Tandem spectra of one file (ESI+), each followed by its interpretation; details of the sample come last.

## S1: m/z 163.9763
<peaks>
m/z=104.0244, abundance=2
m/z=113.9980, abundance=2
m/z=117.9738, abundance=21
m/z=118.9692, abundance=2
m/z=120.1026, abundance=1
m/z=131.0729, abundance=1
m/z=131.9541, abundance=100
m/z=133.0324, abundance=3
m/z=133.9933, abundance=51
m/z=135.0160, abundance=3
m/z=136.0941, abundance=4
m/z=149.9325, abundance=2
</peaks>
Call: Reads as inorganic or metal-containing ion. This scan alone may not settle the call. It comes off at 1002 s.

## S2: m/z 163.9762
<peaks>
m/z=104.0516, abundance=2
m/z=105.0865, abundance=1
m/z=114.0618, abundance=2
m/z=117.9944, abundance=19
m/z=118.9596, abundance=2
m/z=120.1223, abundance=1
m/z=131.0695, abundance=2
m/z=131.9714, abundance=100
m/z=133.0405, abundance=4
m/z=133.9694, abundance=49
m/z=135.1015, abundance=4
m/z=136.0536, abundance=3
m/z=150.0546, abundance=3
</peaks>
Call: Reads as inorganic or metal-containing ion. This scan alone may not settle the call. It comes off at 1001 s.

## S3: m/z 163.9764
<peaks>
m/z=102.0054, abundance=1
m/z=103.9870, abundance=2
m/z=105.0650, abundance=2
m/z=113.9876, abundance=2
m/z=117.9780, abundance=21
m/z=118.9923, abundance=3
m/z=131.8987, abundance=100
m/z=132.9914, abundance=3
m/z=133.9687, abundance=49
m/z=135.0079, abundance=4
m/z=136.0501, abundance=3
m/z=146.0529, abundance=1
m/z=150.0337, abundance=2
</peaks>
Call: Reads as inorganic or metal-containing ion. It comes off at 1003 s.

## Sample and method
Organism or sample type: Homo sapiens
Instrument: LTQ Orbitrap Velos (Thermo Scientific)
Sample metadata: material: maternal plasma
Dataset: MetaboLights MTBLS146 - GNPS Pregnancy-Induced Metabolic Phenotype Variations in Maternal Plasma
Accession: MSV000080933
